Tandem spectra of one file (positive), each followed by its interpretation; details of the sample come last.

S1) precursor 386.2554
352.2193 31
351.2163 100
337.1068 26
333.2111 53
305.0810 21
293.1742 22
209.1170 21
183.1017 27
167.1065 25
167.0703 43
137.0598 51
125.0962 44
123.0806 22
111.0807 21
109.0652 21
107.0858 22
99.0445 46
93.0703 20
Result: Small ions: 111.0807 C7H11O+, 109.0652 C7H9O+, 107.0858 C8H11+, 99.0445 C5H7O2+, 93.0703 C7H9+. tR 3.7 min.

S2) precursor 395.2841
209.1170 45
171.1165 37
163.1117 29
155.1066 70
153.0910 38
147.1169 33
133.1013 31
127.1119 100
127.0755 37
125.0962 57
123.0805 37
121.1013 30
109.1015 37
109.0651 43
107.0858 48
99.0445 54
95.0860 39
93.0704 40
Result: Small ions: 171.1165 C13H15+, 147.1169 C11H15+, 133.1013 C10H13+, 127.1119 C8H15O+, 127.0755 C7H11O2+, 109.1015 C8H13+, 109.0651 C7H9O+, 107.0858 C8H11+, 99.0445 C5H7O2+, 95.0860 C7H11+, 93.0704 C7H9+. tR 3.8 min.

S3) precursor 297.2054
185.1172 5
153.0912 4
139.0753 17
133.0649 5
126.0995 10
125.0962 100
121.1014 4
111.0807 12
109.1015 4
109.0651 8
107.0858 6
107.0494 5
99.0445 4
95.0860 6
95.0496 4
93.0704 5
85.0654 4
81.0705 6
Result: Ion formula probably C17H29O4+. tR 3.8 min.
Peaks: 81.0705 C6H9+; 85.0654 C5H9O+; 93.0704 C7H9+; 95.0496 C6H7O+; 95.0860 C7H11+; 99.0445 C5H7O2+; 107.0494 C7H7O+; 107.0858 C8H11+; 109.0651 C7H9O+; 111.0807 C7H11O+; 133.0649 C9H9O+; 139.0753 C8H11O2+; 153.0912 C9H13O2+; 185.1172 C10H17O3+

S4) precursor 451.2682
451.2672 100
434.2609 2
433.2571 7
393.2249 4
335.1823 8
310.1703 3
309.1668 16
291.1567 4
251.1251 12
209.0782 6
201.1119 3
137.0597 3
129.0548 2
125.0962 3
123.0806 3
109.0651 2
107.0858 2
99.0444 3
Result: Neutral losses: H2O to 433.2571. Small ions: 129.0548 C6H9O3+, 109.0651 C7H9O+, 107.0858 C8H11+, 99.0444 C5H7O2+. Ranked ion formulas (unconfirmed): C23H40NaO7+ (92% of fragment height). tR 3.8 min.

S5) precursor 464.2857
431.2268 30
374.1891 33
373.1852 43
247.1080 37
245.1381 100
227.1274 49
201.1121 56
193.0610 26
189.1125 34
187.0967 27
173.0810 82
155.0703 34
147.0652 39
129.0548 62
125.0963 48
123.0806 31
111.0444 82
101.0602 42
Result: Ion formula probably C22H42NO9+. tR 3.8 min.
Peaks: 101.0602 C5H9O2+; 111.0444 C6H7O2+; 129.0548 C6H9O3+; 147.0652 C6H11O4+; 155.0703 C8H11O3+; 173.0810 C8H13O4+; 187.0967 C9H15O4+; 189.1125 C9H17O4+; 201.1121 C10H17O4+; 227.1274 C12H19O4+; 245.1381 C12H21O5+

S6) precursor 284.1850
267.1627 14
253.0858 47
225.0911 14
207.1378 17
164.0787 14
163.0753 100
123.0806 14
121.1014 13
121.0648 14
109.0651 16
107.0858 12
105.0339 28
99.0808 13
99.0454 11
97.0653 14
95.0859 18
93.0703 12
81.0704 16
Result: C15H26NO4+; most likely C15H22O4 as [M+NH4]+. No structure assigned. tR 3.8 min.
Peaks: 81.0704 C6H9+; 93.0703 C7H9+; 95.0859 C7H11+; 97.0653 C6H9O+; 99.0808 C6H11O+; 105.0339 C7H5O+; 107.0858 C8H11+; 109.0651 C7H9O+; 121.0648 C8H9O+; 207.1378 C13H19O2+

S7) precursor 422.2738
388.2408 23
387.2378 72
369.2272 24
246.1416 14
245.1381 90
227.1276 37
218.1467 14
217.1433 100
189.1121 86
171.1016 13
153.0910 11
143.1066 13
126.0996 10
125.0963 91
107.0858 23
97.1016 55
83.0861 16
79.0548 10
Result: Ion formula probably C20H40NO8+. tR 3.8 min.
Peaks: 79.0548 C6H7+; 83.0861 C6H11+; 97.1016 C7H13+; 107.0858 C8H11+; 143.1066 C8H15O2+; 153.0910 C9H13O2+; 171.1016 C9H15O3+; 189.1121 C9H17O4+; 217.1433 C11H21O4+; 227.1276 C12H19O4+; 245.1381 C12H21O5+; 369.2272 C20H33O6+; 387.2378 C20H35O7+

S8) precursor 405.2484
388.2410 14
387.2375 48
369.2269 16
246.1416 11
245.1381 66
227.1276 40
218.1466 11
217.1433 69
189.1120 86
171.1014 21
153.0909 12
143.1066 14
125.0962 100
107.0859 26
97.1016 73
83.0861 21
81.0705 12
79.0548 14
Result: Ion formula probably C20H37O8+. tR 3.8 min.
Peaks: 79.0548 C6H7+; 81.0705 C6H9+; 83.0861 C6H11+; 97.1016 C7H13+; 107.0859 C8H11+; 143.1066 C8H15O2+; 153.0909 C9H13O2+; 171.1014 C9H15O3+; 189.1120 C9H17O4+; 217.1433 C11H21O4+; 227.1276 C12H19O4+; 245.1381 C12H21O5+; 369.2269 C20H33O6+; 387.2375 C20H35O7+

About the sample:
Source given for the study: environmental samples
Mass spectrometer: Q-Exactive
Preparation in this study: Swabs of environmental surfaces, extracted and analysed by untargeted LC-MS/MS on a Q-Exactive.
Setting: human habitat
Material: environmental swab
Title: MS Human Habitat Group 2
